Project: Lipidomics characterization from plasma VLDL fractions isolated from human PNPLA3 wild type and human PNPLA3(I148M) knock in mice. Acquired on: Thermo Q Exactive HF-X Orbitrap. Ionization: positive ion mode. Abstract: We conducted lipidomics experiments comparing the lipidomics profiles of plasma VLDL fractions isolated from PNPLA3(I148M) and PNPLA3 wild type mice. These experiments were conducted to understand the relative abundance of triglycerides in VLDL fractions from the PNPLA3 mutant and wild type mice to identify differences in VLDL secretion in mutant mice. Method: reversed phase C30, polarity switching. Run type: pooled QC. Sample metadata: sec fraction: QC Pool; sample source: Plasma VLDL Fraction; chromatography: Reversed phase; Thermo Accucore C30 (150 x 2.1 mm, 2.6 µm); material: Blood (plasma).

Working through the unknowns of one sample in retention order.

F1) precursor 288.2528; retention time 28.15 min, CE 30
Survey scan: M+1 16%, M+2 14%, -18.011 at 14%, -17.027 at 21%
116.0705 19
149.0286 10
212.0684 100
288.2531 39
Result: Best ion formula, uncertain: C16H34NO3+. This scan alone may not settle the call. Much of the strong signal is not assigned to this ion.

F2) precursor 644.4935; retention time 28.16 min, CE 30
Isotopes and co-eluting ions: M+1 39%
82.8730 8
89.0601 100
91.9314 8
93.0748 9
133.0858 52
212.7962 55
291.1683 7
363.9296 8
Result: Tentatively CCCCCCCCCCCCOCCOCCOCCOCCOCCOCCOCCOCCOCCOCCO or a related isomer (C32H66O11, [M+NH4]+). Likely class: Organooxygen compounds.
Candidates for C32H66O11 [M+NH4]+, with the chance of each: CCCCCCCCCCCCOCCOCCOCCOCCOCCOCCOCCOCCOCCOCCO: 60%; not listed: 40%
Peak formulas, by exact mass: 89.0601: C4H9O2+; 133.0858: C6H13O3+

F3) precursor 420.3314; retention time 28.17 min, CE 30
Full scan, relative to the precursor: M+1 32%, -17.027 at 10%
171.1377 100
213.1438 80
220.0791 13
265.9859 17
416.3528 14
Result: Best ion formula, uncertain: C22H46NO6+. Much of the strong signal is not assigned to this ion.

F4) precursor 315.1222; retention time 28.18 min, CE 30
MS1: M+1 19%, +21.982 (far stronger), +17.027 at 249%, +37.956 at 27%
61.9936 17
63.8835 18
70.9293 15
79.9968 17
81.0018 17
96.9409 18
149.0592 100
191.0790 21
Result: Best ion formula, uncertain: C18H19O5+. Much of the strong signal is not assigned to this ion.

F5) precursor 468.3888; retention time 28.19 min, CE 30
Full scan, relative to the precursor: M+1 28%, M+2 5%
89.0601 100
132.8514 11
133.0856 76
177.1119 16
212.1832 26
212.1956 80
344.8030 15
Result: Tentatively Hexaethylene glycol monododecyl ether, CCCCCCCCCCCCOCCOCCOCCOCCOCCOCCO or a related isomer (C24H50O7, [M+NH4]+).
Candidates for C24H50O7 [M+NH4]+, with the chance of each: Hexaethylene glycol monododecyl ether, CCCCCCCCCCCCOCCOCCOCCOCCOCCOCCO: 36%; CCCCCCCCCCOCCOCCOCCOCCOCCOCCOCC: 6%; not listed: 58%

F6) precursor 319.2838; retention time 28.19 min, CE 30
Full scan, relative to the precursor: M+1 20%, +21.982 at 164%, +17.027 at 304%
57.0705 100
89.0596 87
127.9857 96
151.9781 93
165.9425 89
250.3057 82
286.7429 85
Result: Best ion formula, uncertain: C18H39O4+. Much of the strong signal is not assigned to this ion.

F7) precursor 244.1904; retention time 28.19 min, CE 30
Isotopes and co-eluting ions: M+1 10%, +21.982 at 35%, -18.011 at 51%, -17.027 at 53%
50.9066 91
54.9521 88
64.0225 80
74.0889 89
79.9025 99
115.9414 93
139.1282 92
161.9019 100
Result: Best ion formula, uncertain: C13H26NO3+. Much of the strong signal is not assigned to this ion.

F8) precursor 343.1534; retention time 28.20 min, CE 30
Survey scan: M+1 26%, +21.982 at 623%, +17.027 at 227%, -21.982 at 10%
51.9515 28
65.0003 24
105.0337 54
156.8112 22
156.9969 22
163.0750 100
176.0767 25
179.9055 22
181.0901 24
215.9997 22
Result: Tentatively Di(propylene glycol) dibenzoate, CC(COCC(C)OC(=O)c1ccccc1)OC(=O)c1ccccc1 (C20H22O5, [M+H]+). Much of the strong signal is not assigned to this ion.

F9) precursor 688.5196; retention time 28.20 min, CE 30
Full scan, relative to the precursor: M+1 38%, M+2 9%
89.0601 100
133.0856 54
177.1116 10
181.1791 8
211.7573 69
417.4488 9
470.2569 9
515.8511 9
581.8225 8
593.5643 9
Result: Ion C34H74NO12+, likely [M+NH4]+ of C34H70O12; structure open. This scan alone may not settle the call.
Candidates for C34H70O12 [M+NH4]+, with the chance of each: CCCCCCCCCCCCOCCOCCOCCOCCOCCOCCOCCOCCOCCOCCOCCO: 33%; CCCCCCCOCCOCCOCCOCCOCCOCCOCCOCCOCCOCCOCCOCCCCC: 6%; CCCCCCOCCOCCOCCOCCOCCOCCOCCOCCOCCOCCOCCOCCCCCC: 5%; CCCCCCCCOCCOCCOCCOCCOCCOCCOCCOCCOCCOCCOCCOCCCC: 4%; CCCCCCCCCOCCOCCOCCOCCOCCOCCOCCOCCOCCOCCOCCOCCC: 3%; not listed: 49%
Peak formulas, by exact mass: 89.0601: C4H9O2+; 133.0856: C6H13O3+; 177.1116: C8H17O4+

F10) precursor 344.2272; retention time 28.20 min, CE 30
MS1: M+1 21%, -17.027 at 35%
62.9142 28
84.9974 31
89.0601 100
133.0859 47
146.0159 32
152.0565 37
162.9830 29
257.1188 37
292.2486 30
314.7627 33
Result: Best ion formula, uncertain: C14H34NO8+.

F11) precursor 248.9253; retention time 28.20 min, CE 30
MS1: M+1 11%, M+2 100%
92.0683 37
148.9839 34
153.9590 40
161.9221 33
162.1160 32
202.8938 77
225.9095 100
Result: Reads as inorganic or metal-containing ion.

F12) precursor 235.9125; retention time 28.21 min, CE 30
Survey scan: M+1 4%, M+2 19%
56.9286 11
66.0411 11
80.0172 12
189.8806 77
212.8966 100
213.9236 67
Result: Reads as inorganic or metal-containing ion.

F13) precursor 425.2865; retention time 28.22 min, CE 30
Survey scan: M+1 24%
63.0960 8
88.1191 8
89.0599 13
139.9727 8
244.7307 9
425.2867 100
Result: Best ion formula, uncertain: C22H42NaO6+. This ion alone may not settle the call.

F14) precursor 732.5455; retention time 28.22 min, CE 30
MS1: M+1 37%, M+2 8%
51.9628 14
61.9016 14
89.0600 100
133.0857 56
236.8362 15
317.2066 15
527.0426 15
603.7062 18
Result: Ion C36H78NO13+, likely [M+NH4]+ of C36H74O13; structure open.
Candidates for C36H74O13 [M+NH4]+, with the chance of each: CCCCCCCCCCCCOCCOCCOCCOCCOCCOCCOCCOCCOCCOCCOCCOCCO: 39%; CCCCCCCOCCOCCOCCOCCOCCOCCOCCOCCOCCOCCOCCOCCOCCCCC: 3%; not listed: 58%
Peak formulas, by exact mass: 89.0600: C4H9O2+; 133.0857: C6H13O3+

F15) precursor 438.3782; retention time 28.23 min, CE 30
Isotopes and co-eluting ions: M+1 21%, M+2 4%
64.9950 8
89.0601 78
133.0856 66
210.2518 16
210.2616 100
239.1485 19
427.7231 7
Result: Ion C23H52NO6+, likely [M+NH4]+ of C23H48O6; structure open. Likely class: Organooxygen compounds. This scan alone may not settle the call.
Candidates for C23H48O6 [M+NH4]+, with the chance of each: 2-[2-[2-[2-(2-tridecoxyethoxy)ethoxy]ethoxy]ethoxy]ethanol, CCCCCCCCCCCCCOCCOCCOCCOCCOCCO: 10%; CCCCCCCCCCCC(C)OCCOCCOCCOCCOCCO (in silico): 6%; CCCCCCCC(CCCCC)OCCOCCOCCOCCOCCO: 3%; not listed: 81%
Peak formulas, by exact mass: 239.1485: C10H23O6+ (C13H29N lost)

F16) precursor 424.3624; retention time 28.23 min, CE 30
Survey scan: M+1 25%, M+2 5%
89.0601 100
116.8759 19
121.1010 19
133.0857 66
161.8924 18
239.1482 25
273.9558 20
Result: [M+NH4]+ of C22H46O6; probably Laureth-5, CCCCCCCCCCCCOCCOCCOCCOCCOCCO or a near isomer. Likely class: Organooxygen compounds.
Candidates for C22H46O6 [M+NH4]+, with the chance of each: Laureth-5, CCCCCCCCCCCCOCCOCCOCCOCCOCCO: 34%; CCCCCCCCCCC(C)OCCOCCOCCOCCOCCO: 6%; not listed: 60%
Peak formulas, by exact mass: 121.1010: C9H13+; 239.1482: C10H23O6+ (C12H27N lost)

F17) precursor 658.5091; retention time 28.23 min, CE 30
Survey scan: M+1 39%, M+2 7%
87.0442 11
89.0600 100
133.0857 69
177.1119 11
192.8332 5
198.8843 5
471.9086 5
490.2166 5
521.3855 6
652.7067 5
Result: Ion C33H72NO11+, likely [M+NH4]+ of C33H68O11; structure open. Likely class: Organooxygen compounds.
Candidates for C33H68O11 [M+NH4]+, with the chance of each: C13-Alcohol-10-ethoxylate, CCCCCCCCCCCCCOCCOCCOCCOCCOCCOCCOCCOCCOCCOCCO: 11%; CCCCCCCCCCCC(C)OCCOCCOCCOCCOCCOCCOCCOCCOCCOCCO: 11%; CC(C)CCCCCCCCCCOCCOCCOCCOCCOCCOCCOCCOCCOCCOCCO: 5%; not listed: 73%
Peak formulas, by exact mass: 87.0442: C4H7O2+; 89.0600: C4H9O2+; 133.0857: C6H13O3+; 177.1119: C8H17O4+

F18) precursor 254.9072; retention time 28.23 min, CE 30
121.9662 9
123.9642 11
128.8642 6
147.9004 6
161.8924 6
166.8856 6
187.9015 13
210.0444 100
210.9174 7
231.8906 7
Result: Reads as inorganic or metal-containing ion. The spectrum may be mixed.

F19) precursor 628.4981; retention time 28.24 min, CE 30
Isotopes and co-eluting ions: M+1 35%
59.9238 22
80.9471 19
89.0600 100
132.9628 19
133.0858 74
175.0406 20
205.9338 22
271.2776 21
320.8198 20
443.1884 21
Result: Ion C32H70NO10+, likely [M+NH4]+ of C32H66O10; structure open.

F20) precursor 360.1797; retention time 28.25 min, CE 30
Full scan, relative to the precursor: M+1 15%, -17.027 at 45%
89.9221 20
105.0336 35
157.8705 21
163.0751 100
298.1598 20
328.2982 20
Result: Tentatively Di(propylene glycol) dibenzoate, CC(COCC(C)OC(=O)c1ccccc1)OC(=O)c1ccccc1 or a related isomer (C20H22O5, [M+NH4]+).
Candidates for C20H22O5 [M+NH4]+, with the chance of each: Di(propylene glycol) dibenzoate, CC(COCC(C)OC(=O)c1ccccc1)OC(=O)c1ccccc1: 44%; not listed: 56%
Peak formulas, by exact mass: 105.0336: C7H5O+; 163.0751: C10H11O2+ (C10H15NO3 lost)

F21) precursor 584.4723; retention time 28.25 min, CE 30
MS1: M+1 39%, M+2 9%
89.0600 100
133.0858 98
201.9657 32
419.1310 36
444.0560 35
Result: Ion C30H66NO9+, likely [M+NH4]+ of C30H62O9; structure open.
Candidates for C30H62O9 [M+NH4]+, with the chance of each: CCCCCCCCCCCCCCOCCOCCOCCOCCOCCOCCOCCOCCO: 34%; CCCCCCCCOCCOCCOCCOCCOCCOCCOCCOCCOCCCCCC: 7%; CCCCCCCOCCOCCOCCOCCOCCOCCOCCOCCOCCCCCCC: 6%; CCCCCCCCOCCOCCOCCOCCOCCOCCOCCOOCCCCCCCC: 3%; not listed: 50%
Peak formulas, by exact mass: 89.0600: C4H9O2+; 133.0858: C6H13O3+

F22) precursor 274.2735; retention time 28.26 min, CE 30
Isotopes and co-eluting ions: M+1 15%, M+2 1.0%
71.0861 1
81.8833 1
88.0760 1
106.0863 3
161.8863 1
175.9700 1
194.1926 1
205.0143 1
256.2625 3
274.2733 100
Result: Tentatively Lauryldiethanolamine, CCCCCCCCCCCCN(CCO)CCO or a related isomer (C16H35NO2, [M+H]+).

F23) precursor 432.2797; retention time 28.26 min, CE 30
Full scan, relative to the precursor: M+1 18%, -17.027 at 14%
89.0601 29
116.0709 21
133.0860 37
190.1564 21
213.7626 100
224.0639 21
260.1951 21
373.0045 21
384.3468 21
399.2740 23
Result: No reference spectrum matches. No confident formula. By mass alone: 133.0860 C6H13O3+, 116.0709 C5H10NO2+, 89.0601 C4H9O2+. Possible markers: 133.0860 (polyethylene glycol unit), 89.0601 (polyethylene glycol unit).

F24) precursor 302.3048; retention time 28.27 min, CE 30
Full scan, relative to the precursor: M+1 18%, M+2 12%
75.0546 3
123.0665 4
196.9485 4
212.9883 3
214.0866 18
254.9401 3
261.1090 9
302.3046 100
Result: Best ion formula, uncertain: C18H40NO2+.

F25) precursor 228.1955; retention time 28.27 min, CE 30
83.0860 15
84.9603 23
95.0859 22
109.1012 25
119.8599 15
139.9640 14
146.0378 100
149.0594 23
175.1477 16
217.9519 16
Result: Best ion formula, uncertain: C13H26NO2+. This spectrum alone may not be enough to confirm it. Much of the strong signal is not assigned to this ion. The spectrum may be mixed.

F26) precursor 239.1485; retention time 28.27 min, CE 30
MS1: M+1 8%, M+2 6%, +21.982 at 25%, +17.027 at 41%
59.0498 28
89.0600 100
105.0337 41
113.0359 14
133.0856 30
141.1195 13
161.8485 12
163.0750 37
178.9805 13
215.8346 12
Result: Tentatively pentaethylene glycol, OCCOCCOCCOCCOCCO or a related isomer (C10H22O6, [M+H]+). This scan alone may not settle the call.
Candidates for C10H22O6 [M+H]+, with the chance of each: pentaethylene glycol, OCCOCCOCCOCCOCCO: 43%; not listed: 57%
Peak formulas, by exact mass: 59.0498: C3H7O+ (C7H16O5 lost); 89.0600: C4H9O2+ (C6H14O4 lost); 105.0337: C7H5O+ (C3H18O5 lost); 133.0856: C6H13O3+ (C4H10O3 lost)

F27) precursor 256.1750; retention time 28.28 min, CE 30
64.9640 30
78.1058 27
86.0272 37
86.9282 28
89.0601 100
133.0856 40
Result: Tentatively pentaethylene glycol, OCCOCCOCCOCCOCCO (C10H22O6, [M+NH4]+). The spectrum may be mixed.
Candidates for C10H22O6 [M+NH4]+, with the chance of each: pentaethylene glycol, OCCOCCOCCOCCOCCO: 51%; not listed: 49%
Peak formulas, by exact mass: 89.0601: C4H9O2+ (C6H17NO4 lost); 133.0856: C6H13O3+ (C4H13NO3 lost)

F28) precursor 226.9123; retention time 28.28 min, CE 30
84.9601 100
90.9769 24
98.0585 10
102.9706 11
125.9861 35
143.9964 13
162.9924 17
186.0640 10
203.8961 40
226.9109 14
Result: Reads as inorganic or metal-containing ion. The spectrum may be mixed.

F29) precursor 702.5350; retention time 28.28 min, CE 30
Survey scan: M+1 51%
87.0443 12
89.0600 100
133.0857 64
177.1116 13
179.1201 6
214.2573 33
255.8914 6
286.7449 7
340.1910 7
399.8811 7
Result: Ion C35H76NO12+, likely [M+NH4]+ of C35H72O12; structure open. Likely class: Organooxygen compounds.
Candidates for C35H72O12 [M+NH4]+, with the chance of each: CCCCCCCCCCCCCOCCOCCOCCOCCOCCOCCOCCOCCOCCOCCOCCO: 30%; CC(C)CCCCCCCCCCOCCOCCOCCOCCOCCOCCOCCOCCOCCOCCOCCO: 3%; not listed: 67%
Peak formulas, by exact mass: 87.0443: C4H7O2+; 89.0600: C4H9O2+; 133.0857: C6H13O3+; 177.1116: C8H17O4+

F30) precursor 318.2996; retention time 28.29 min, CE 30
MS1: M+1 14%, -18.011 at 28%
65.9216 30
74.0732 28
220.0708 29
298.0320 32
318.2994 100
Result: Best ion formula, uncertain: C18H40NO3+. This scan alone may not settle the call.

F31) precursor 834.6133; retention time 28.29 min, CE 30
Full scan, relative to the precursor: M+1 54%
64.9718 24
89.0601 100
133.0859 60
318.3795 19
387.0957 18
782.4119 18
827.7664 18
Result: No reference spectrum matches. No confident formula. By mass alone: 133.0859 C6H13O3+, 89.0601 C4H9O2+. Possible markers: 133.0859 (polyethylene glycol unit), 89.0601 (polyethylene glycol unit).

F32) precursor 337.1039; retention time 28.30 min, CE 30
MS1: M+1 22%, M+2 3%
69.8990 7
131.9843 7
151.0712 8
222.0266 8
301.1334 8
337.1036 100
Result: Best ion formula, uncertain: C18H18NaO5+. This ion alone may not settle the call.

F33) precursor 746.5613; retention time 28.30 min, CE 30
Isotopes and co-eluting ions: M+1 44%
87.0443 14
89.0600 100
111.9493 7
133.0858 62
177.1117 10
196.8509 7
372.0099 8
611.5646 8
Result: Tentatively CCCCCCCCCCCCCOCCOCCOCCOCCOCCOCCOCCOCCOCCOCCOCCOCCO or a related isomer (C37H76O13, [M+NH4]+). Likely class: Organooxygen compounds.
Candidates for C37H76O13 [M+NH4]+, with the chance of each: CCCCCCCCCCCCCOCCOCCOCCOCCOCCOCCOCCOCCOCCOCCOCCOCCO: 28%; CC(C)CCCCCCCCCCOCCOCCOCCOCCOCCOCCOCCOCCOCCOCCOCCOCCO: 4%; not listed: 68%
Peak formulas, by exact mass: 87.0443: C4H7O2+; 89.0600: C4H9O2+; 133.0858: C6H13O3+; 177.1117: C8H17O4+

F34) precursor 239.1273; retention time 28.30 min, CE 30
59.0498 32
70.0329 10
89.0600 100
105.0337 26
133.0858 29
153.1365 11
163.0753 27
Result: Ion C13H19O4+, likely [M+H]+ of C13H18O4; structure open. This scan alone may not settle the call. The spectrum may be mixed.
Peak formulas, by exact mass: 59.0498: C3H7O+ (C10H12O3 lost); 89.0600: C4H9O2+ (C9H10O2 lost); 105.0337: C7H5O+ (C6H14O3 lost); 133.0858: C6H13O3+ (C7H6O lost); 163.0753: C10H11O2+ (C3H8O2 lost)
